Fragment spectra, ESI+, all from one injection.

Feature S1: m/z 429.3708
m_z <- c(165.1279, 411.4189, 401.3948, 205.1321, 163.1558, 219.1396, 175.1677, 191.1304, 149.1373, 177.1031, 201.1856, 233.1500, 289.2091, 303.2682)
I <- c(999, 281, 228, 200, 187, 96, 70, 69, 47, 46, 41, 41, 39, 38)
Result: Tentative composition C29H49O2+. Estimated probability 0.80. RT 19.1 min.
Peaks: m/z 165.1279 C11H17O+

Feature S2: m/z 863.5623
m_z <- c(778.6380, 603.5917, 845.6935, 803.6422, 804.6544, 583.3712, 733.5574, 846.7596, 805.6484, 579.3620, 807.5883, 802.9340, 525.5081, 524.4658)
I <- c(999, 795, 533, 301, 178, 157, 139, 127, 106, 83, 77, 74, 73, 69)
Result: Tentative composition C45H84O13P+. This scan alone may not settle the call. Much of the strong signal is not assigned to this ion. RT 17.3 min.

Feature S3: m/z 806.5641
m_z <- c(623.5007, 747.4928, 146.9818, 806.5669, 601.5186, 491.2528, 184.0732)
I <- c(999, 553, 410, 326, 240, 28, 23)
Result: Probably PC 36:3, C44H82NO8P, as [M+Na]+. Estimated probability 0.83. RT 19.6 min.
Peaks: m/z 806.5669 precursor; m/z 747.4928 C41H73NaO8P+ (loss of C3H9N); m/z 601.5186 C39H69O4+; m/z 146.9818 C2H5NaO4P+

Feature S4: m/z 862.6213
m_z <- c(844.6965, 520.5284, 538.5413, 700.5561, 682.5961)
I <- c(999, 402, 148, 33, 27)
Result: Tentative composition C46H88NO13+. This scan alone may not settle the call. Much of the strong signal is not assigned to this ion. RT 18.4 min.

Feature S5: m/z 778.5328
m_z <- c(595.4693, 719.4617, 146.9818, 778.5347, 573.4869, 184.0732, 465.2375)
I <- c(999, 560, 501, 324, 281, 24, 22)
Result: Tentative composition C42H78NNaO8P+. Likely class: Glycerophospholipids. Estimated probability 0.51. RT 17.5 min.
Peaks: m/z 778.5347 precursor; m/z 719.4617 C39H69NaO8P+ (loss of C3H9N); m/z 573.4869 C37H65O4+; m/z 146.9818 C2H5NaO4P+

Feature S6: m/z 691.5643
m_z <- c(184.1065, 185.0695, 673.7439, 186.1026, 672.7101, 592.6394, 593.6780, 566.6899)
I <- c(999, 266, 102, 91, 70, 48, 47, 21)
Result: Reads as inorganic or metal-containing ion. This scan alone may not settle the call. Estimated probability 0.78. RT 17.2 min.

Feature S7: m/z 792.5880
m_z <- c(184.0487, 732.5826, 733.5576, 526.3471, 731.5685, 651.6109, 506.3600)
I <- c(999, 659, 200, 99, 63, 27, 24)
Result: Tentative composition C46H83NO7P+. Likely class: Glycerophospholipids. Estimated probability 0.79. RT 20.0 min.
Peaks: m/z 732.5826 C45H81O5P+•

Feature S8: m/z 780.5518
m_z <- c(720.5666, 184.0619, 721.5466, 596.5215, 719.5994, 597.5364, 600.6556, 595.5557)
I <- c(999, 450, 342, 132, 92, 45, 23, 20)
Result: Probably PC 36:5, C44H78NO8P, as [M+H]+. This scan alone may not settle the call. Estimated probability 0.73. RT 17.8 min.
Peaks: m/z 597.5364 C37H74O3P+; m/z 596.5215 C36H70NO5+

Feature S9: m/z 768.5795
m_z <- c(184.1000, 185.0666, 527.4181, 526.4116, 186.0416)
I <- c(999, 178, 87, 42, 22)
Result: Tentative composition C44H81NO7P+. What was isolated is the M+2 isotope of that ion. Estimated probability 0.53. RT 19.7 min.

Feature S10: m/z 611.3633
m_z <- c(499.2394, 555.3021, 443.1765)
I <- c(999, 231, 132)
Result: Tentative composition C40H52O3P+. Likely class: Benzene and substituted derivatives. Estimated probability 0.66. RT 16.6 min.
Candidates for C40H51O3P [M+H]+, with the chance of each: 0.10 CC(C)(C)c1ccc(OP(Oc2ccc(-c3ccccc3)cc2)Oc2ccc(C(C)(C)C)cc2C(C)(C)C)c(C(C)(C)C)c1 (in silico); 0.90 other
Peaks: m/z 555.3021 C36H44O3P+ (loss of C4H8); m/z 499.2394 C32H36O3P+; m/z 443.1765 C28H28O3P+

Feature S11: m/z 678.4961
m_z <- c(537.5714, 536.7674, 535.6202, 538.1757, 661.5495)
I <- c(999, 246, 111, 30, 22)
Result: Reads as inorganic or metal-containing ion. This scan alone may not settle the call. Estimated probability 0.77. RT 18.1 min.

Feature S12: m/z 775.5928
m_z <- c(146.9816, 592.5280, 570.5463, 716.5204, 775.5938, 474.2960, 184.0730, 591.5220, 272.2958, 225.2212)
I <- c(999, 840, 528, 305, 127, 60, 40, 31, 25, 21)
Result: Tentative composition C42H84N2O8P+. This scan alone may not settle the call. Estimated probability 0.74. RT 19.5 min.
Peaks: m/z 775.5938 precursor; m/z 716.5204 C39H75NO8P+ (loss of C3H9N); m/z 592.5280 C37H70NO4+; m/z 570.5463 C35H72NO4+; m/z 474.2960 C24H45NO6P+; m/z 184.0730 C5H15NO4P+

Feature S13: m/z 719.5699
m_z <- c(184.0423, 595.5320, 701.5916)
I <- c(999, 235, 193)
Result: Ion C39H80N2O7P+, likely [M+H]+ of C39H79N2O7P; structure open. This scan alone may not settle the call. Estimated probability 0.75. RT 17.6 min.

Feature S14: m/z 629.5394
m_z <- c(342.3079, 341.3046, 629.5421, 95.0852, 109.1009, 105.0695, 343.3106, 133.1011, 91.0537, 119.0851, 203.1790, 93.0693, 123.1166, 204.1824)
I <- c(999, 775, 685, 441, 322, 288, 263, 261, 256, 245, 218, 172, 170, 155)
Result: Tentative composition C41H71O4+. What was isolated is the M+2 isotope of that ion. Estimated probability 0.83. RT 17.0 min.

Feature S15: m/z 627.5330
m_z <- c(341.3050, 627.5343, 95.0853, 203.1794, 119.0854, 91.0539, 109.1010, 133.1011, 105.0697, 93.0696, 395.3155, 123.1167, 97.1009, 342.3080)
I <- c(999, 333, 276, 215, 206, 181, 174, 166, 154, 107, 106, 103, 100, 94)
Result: Tentative composition C41H71O4+. RT 16.9 min.
Peaks: m/z 627.5343 precursor; m/z 395.3155 C24H43O4+; m/z 341.3050 C21H41O3+; m/z 203.1794 C15H23+; m/z 133.1011 C10H13+; m/z 123.1167 C9H15+; m/z 119.0854 C9H11+; m/z 109.1010 C8H13+; m/z 105.0697 C8H9+; m/z 97.1009 C7H13+; m/z 95.0853 C7H11+; m/z 93.0696 C7H9+; m/z 91.0539 C7H7+

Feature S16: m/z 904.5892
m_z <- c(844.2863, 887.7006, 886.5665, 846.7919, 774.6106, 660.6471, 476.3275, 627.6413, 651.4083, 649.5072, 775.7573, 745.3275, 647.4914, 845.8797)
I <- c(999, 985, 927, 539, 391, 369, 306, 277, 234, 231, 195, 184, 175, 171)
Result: Tentative composition C47H87NO13P+. RT 17.1 min.

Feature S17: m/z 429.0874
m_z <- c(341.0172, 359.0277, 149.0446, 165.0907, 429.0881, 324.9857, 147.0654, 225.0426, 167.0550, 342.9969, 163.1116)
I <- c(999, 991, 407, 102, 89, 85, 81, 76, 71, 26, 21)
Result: Reads as siloxane background ion. Estimated probability 0.95. RT 16.5 min.

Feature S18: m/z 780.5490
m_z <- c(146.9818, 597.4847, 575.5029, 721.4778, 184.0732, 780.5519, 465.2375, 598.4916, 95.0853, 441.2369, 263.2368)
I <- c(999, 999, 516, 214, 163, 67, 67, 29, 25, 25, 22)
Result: Ion C42H80NNaO8P+, likely [M+Na]+ of C42H80NO8P; structure open. Likely class: Glycerophospholipids. Estimated probability 0.83. RT 19.3 min.
Peaks: m/z 780.5519 precursor; m/z 721.4778 C39H71NaO8P+ (loss of C3H9N); m/z 575.5029 C37H67O4+; m/z 465.2375 C23H39NaO6P+; m/z 146.9818 C2H5NaO4P+

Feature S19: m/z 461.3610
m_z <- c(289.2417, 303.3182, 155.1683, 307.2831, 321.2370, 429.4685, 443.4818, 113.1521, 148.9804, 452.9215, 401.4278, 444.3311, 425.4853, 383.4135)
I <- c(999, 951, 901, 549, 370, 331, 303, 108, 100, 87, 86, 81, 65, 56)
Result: The ion is C29H49O4+. This scan alone may not settle the call. Much of the strong signal is not assigned to this ion. RT 16.6 min.

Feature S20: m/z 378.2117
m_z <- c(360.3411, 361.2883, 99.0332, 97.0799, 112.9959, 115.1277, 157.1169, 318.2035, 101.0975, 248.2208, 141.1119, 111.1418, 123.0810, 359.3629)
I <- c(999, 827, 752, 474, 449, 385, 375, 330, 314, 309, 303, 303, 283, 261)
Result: Tentative composition C17H32NO8+. This scan alone may not settle the call. RT 17.8 min.

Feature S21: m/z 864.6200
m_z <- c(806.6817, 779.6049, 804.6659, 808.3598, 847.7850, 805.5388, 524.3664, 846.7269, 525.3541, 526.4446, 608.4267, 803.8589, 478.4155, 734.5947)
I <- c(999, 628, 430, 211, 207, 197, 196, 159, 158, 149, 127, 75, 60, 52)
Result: Tentative composition C46H90NO11S+. This scan alone may not settle the call. RT 17.5 min.

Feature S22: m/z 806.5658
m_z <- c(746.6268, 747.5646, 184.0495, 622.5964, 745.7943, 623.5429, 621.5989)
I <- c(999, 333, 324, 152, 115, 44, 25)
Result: Tentative composition C46H81NO8P+. This scan alone may not settle the call. Much of the strong signal is not assigned to this ion. RT 17.8 min.

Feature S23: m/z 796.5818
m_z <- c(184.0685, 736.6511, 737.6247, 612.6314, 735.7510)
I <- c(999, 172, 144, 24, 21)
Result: Tentative composition C45H83NO8P+. Much of the strong signal is not assigned to this ion. RT 19.7 min.

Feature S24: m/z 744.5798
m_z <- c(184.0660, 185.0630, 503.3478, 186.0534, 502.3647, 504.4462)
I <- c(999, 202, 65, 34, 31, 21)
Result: Tentative composition C42H81NO7P+. What was isolated is the M+2 isotope of that ion. RT 20.0 min.

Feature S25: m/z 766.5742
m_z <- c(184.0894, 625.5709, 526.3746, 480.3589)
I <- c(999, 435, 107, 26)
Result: Tentative composition C44H81NO7P+. This scan alone may not settle the call. RT 19.7 min.

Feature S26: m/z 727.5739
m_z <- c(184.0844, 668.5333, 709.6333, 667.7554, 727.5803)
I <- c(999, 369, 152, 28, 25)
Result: Probably SM 36:3;O2, C41H79N2O6P, as [M+H]+. This scan alone may not settle the call. Estimated probability 0.75. RT 17.2 min.
Peaks: m/z 727.5803 precursor; m/z 184.0844 C8H12N2O3+•

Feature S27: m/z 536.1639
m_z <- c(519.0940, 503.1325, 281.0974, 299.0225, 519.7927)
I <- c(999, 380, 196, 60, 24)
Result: Reads as siloxane background ion. This scan alone may not settle the call. Estimated probability 0.93. RT 18.7 min.

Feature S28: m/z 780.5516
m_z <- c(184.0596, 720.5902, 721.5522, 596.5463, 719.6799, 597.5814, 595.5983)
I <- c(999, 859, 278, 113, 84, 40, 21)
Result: Ion C44H79NO8P+, likely [M+H]+ of C44H78NO8P; structure open. Likely class: Glycerophospholipids. Estimated probability 0.86. RT 17.1 min.
Peaks: m/z 721.5522 C43H78O6P+ (loss of CHNO2); m/z 184.0596 C8H10NO4+

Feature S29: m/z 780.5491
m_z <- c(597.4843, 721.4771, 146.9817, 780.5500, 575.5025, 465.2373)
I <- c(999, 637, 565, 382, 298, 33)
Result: Ion C42H80NNaO8P+, likely [M+Na]+ of C42H80NO8P; structure open. Likely class: Glycerophospholipids. Estimated probability 0.83. RT 19.0 min.
Peaks: m/z 780.5500 precursor; m/z 721.4771 C39H71NaO8P+ (loss of C3H9N); m/z 575.5025 C37H67O4+; m/z 146.9817 C2H5NaO4P+

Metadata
Instrument: LTQ Velos ETD
Sample: run type: pooled QC; method: LC-MS/MS lipidomics positive mode
Title: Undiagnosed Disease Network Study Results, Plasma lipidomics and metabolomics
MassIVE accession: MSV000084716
